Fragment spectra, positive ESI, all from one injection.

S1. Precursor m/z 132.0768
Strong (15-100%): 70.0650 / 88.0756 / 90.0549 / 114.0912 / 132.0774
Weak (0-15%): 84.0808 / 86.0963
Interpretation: Ion formula C4H10N3O2+; adduct and structure open. The spectrum may be mixed. Eluted at 14.0 min. CE 40.

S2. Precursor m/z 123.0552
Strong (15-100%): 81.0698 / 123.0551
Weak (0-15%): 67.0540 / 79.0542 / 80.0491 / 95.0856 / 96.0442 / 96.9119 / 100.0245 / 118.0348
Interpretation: Ion formula C6H7N2O+; adduct and structure open. The spectrum may be mixed. Eluted at 14.1 min. CE 40.

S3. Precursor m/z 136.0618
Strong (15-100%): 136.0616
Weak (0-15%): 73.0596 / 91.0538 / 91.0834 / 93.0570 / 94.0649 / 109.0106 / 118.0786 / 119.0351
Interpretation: Ion formula C5H6N5+; adduct and structure open. The spectrum may be mixed. Eluted at 14.1 min. CE 40.

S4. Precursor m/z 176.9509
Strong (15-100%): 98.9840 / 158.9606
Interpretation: Likely inorganic or metal-containing ion. Confidence 0.80. The spectrum may be mixed. Eluted at 14.1 min. CE 40.

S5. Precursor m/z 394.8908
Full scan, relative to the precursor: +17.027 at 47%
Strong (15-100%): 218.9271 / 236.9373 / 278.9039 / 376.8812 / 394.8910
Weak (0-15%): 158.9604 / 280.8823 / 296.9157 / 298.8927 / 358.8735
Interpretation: Likely inorganic or metal-containing ion. Confidence 0.80. Eluted at 14.1 min. CE 40.

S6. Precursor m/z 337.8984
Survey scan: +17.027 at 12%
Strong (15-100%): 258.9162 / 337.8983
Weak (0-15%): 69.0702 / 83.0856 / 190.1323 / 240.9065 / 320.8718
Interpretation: Likely inorganic or metal-containing ion. Confidence 0.80. Eluted at 14.1 min. CE 40.

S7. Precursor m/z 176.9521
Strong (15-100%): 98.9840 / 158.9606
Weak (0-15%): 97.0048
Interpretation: Likely inorganic or metal-containing ion. Confidence 0.80. The spectrum may be mixed. Eluted at 14.1 min. CE 40.

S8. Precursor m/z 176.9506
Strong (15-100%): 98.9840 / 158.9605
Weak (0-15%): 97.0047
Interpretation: Likely inorganic or metal-containing ion. Confidence 0.80. The spectrum may be mixed. Eluted at 14.1 min. CE 40.

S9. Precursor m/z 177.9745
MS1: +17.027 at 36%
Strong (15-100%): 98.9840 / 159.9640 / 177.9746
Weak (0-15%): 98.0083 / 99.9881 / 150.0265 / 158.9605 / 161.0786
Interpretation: Ion formula CH7O6P2+; adduct and structure open. The selected precursor is its M+1 isotope peak. Eluted at 14.1 min. CE 40.

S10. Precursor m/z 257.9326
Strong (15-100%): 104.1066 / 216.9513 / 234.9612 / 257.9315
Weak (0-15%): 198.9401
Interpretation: Likely inorganic or metal-containing ion. Confidence 0.80. Eluted at 14.1 min. CE 40.

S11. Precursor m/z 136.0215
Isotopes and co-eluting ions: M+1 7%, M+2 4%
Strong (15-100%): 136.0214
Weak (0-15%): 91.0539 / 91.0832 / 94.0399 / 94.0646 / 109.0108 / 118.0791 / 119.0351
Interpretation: Ion formula probably C7H6NS+. A better scan would help confirm this. Eluted at 14.1 min. CE 40.

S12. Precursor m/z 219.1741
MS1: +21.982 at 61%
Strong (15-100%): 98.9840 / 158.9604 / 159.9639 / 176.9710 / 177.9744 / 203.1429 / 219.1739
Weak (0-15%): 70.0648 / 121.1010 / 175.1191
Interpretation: Ion formula probably C15H23O+. Some main peaks are unassigned, so the spectrum may be mixed. Eluted at 14.0 min. CE 40.

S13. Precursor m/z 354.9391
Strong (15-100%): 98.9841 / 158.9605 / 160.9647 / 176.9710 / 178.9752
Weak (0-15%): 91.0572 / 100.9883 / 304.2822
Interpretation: Likely inorganic or metal-containing ion. Confidence 0.80. Eluted at 14.1 min. CE 40.

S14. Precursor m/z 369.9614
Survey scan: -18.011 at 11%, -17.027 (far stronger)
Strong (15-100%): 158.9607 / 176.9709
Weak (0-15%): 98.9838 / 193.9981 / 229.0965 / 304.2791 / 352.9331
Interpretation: Likely inorganic or metal-containing ion. Confidence 0.80. Eluted at 14.1 min. CE 40.

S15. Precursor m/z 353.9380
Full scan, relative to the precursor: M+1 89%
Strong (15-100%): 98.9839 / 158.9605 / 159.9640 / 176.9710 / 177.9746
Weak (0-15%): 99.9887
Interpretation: Likely inorganic or metal-containing ion. Confidence 0.80. Eluted at 14.1 min. CE 40.

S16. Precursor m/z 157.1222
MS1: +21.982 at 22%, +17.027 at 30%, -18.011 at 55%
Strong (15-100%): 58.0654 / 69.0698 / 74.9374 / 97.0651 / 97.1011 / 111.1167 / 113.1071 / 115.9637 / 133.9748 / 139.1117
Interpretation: Mass differences fit H2O to 139.1117, CH2O2 to 111.1167, C2H4O2 to 97.1011. Low-mass fragments fit 139.1117 C9H15O+, 113.1071 C6H13N2+, 111.1167 C8H15+, 97.1011 C7H13+, 97.0651 C6H9O+, 69.0698 C5H9+. Formula: undetermined. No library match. Eluted at 14.1 min. CE 40.

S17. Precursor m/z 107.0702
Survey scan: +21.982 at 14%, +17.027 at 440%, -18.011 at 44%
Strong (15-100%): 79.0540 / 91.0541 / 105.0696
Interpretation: Likely formula C4H10O3 ([M+H]+, ion C4H11O3+). Some main peaks are unassigned, so the spectrum may be mixed. Eluted at 14.1 min. CE 40.

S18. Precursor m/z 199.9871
Strong (15-100%): 158.9605 [CH5O5P2+] / 176.9710
Weak (0-15%): 78.9942
Interpretation: Ion formula probably C3H8NO5P2+. A better scan would help confirm this. Confidence 0.72. Eluted at 14.0 min. CE 40.

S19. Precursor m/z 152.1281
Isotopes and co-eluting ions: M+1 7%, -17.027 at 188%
Strong (15-100%): 59.0492 [C3H7O+] / 73.0647 [C4H9O+] / 89.0597 [C4H9O2+] / 135.1013 [C6H15O3+]
Weak (0-15%): 106.0654 / 107.0488 / 117.0909 [C6H13O2+] / 124.0753 / 134.0604 / 135.0436
Interpretation: [M+NH4]+ of C6H14O3; best candidate, uncertain: 2-(2-Ethoxyethoxy)ethanol, CCOCCOCCO. Confidence 0.67. Eluted at 14.1 min. CE 40.
Chance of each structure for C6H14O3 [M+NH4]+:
- 67% 2-(2-Ethoxyethoxy)ethanol, CCOCCOCCO
- 33% not listed

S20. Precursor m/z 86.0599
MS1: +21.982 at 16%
Strong (15-100%): 86.0599 [precursor]
Weak (0-15%): 58.0651 [C3H8N+] / 68.0493 [C4H6N+] / 69.0293 / 69.0333 [C4H5O+]
Interpretation: Likely formula C4H7NO ([M+H]+, ion C4H8NO+). Confidence 0.77. Eluted at 14.1 min. CE 40.
Chance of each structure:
- 17% gamma-Aminobutyric acid, NCCCC(=O)O as [M+H-H2O]+
- 6% 2-Pyrrolidinone, OC1=NCCC1 as [M+H]+
- 77% not listed

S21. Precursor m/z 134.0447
Strong (15-100%): 74.0234 [C2H4NO2+] / 74.0598 / 86.0962 / 88.0393 [C3H6NO2+]
Interpretation: Likely formula C4H7NO4 ([M+H]+, ion C4H8NO4+). Confidence 0.82. Eluted at 14.1 min. CE 40.
Chance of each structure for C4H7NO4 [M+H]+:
- 48% Aspartic acid, NC(CC(=O)O)C(=O)O
- 52% not listed

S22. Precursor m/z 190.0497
Strong (15-100%): 98.0600 / 116.0705 / 149.0233 [C8H5O3+]
Weak (0-15%): 65.0386 / 70.0651 / 121.0283 [C7H5O2+] / 121.0394 / 173.0707
Interpretation: Ion formula probably C10H8NO3+. Confidence 0.86. The spectrum may be mixed. Eluted at 14.1 min. CE 40.

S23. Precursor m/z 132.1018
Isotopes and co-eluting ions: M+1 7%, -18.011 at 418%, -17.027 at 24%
Strong (15-100%): 114.0913 [C6H12NO+] / 132.1018 [precursor]
Weak (0-15%): 70.0651 [C4H8N+] / 72.0806 / 84.0807 [C5H10N+] / 86.0602 [C4H8NO+] / 88.0756 [C4H10NO+] / 90.0549 [C3H8NO2+] / 121.0114
Interpretation: Tentatively 4-(2-Hydroxyethyl)morpholine, OCCN1CCOCC1 or a related isomer (C6H13NO2, [M+H]+). Confidence 0.53. Eluted at 14.0 min. CE 40.
Chance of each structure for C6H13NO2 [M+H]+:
- 53% 4-(2-Hydroxyethyl)morpholine, OCCN1CCOCC1
- 47% not listed

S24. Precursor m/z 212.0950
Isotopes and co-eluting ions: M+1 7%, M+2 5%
Strong (15-100%): 58.0653 [C3H8N+] / 59.0492 [C3H7O+] / 72.0807 [C4H10N+] / 90.0912 [C4H12NO+] / 125.0066 / 170.0631
Weak (0-15%): 88.0752 [C4H10NO+] / 91.0941 / 102.0005 [C3H4NOS+] / 123.0105 [C3H7O3S+]
Interpretation: Likely formula C7H17NO4S ([M+H]+, ion C7H18NO4S+). Confidence 0.74. Eluted at 14.0 min. CE 40.
Chance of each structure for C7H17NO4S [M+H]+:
- 34% C[N+](C)(CCO)CCCS(=O)(=O)[O-]
- 4% CCN(CCO)CCCS(=O)(=O)O (in silico)
- 62% not listed

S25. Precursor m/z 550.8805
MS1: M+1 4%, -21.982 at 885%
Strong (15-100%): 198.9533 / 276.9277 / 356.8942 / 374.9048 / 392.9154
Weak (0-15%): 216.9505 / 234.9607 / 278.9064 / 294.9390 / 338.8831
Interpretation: Likely inorganic or metal-containing ion. Confidence 0.80. Eluted at 14.1 min. CE 40.

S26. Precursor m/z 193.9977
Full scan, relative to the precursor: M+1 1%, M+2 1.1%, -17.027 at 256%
Strong (15-100%): 158.9606 [CH5O5P2+] / 176.9712 [CH7O6P2+]
Weak (0-15%): 72.0807 / 98.9841 / 123.0103
Interpretation: [M+NH4]+ of CH6O6P2, probably Medronic acid, O=P(O)(O)CP(=O)(O)O. Likely class: Organic phosphonic acids and derivatives. Confidence 0.80. Eluted at 14.1 min. CE 40.
Chance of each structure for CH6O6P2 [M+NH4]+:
- 80% Medronic acid, O=P(O)(O)CP(=O)(O)O
- 20% not listed

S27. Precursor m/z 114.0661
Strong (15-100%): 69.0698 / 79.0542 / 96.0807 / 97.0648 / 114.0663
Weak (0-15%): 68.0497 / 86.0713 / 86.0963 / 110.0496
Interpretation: Ion formula C4H8N3O+; adduct and structure open. Another ion of the same compound would help confirm this. The spectrum may be mixed. Eluted at 14.1 min. CE 40.

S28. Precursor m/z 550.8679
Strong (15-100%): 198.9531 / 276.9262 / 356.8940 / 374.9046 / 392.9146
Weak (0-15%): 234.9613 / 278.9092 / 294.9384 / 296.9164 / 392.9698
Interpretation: Likely inorganic or metal-containing ion. Confidence 0.80. The spectrum may be mixed. Eluted at 14.0 min. CE 40.

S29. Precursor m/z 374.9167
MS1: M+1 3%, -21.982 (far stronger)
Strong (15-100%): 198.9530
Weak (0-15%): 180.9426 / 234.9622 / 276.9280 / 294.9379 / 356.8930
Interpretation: Likely inorganic or metal-containing ion. Confidence 0.80. Eluted at 14.1 min. CE 40.

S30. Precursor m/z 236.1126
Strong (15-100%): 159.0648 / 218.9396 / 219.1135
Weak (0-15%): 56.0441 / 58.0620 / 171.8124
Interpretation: Ion formula C9H18NO6+; adduct and structure open. A better scan would help confirm this. Some main peaks are unassigned, so the spectrum may be mixed. The spectrum may be mixed. Eluted at 14.0 min. CE 40.

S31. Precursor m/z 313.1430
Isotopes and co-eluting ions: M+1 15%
Strong (15-100%): 91.0541 [C7H7+] / 149.0231 [C8H5O3+]
Weak (0-15%): 65.0388 / 105.0448 / 165.1391 / 193.1335 / 205.0849 / 233.0400
Interpretation: [M+H]+ of C19H20O4; probably Benzyl butyl phthalate, CCCCOC(=O)c1ccccc1C(=O)OCc1ccccc1 or a near isomer. Confidence 0.86. Eluted at 14.1 min. CE 40.
Chance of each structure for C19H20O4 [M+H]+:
- 86% Benzyl butyl phthalate, CCCCOC(=O)c1ccccc1C(=O)OCc1ccccc1
- 14% not listed

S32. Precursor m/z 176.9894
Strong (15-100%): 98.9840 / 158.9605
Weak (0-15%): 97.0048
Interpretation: Likely inorganic or metal-containing ion. Confidence 0.80. The spectrum may be mixed. Eluted at 14.0 min. CE 40.

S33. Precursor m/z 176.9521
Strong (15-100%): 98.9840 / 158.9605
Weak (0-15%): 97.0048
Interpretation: Likely inorganic or metal-containing ion. Confidence 0.80. The spectrum may be mixed. Eluted at 14.1 min. CE 40.

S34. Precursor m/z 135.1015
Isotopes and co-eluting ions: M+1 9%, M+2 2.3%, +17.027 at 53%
Strong (15-100%): 73.0647 [C4H9O+] / 89.0593 [C4H9O2+] / 95.0488 / 107.0488 / 107.0849
Weak (0-15%): 99.0798 [C6H11O+]
Interpretation: Tentatively 2-(2-Ethoxyethoxy)ethanol, CCOCCOCCO or a related isomer (C6H14O3, [M+H]+). Confidence 0.52. Eluted at 14.1 min. CE 40.
Chance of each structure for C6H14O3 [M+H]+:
- 45% 2-(2-Ethoxyethoxy)ethanol, CCOCCOCCO
- 55% not listed

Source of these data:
Instrument: Thermo Q Exactive HF-X Orbitrap
This injection: method: data-dependent MS/MS, positive mode; run type: pooled QC; material: Brain; chromatography: HILIC; SeQuant ZIC- pHILIC (150 x 2.1mm,5um)
Dataset: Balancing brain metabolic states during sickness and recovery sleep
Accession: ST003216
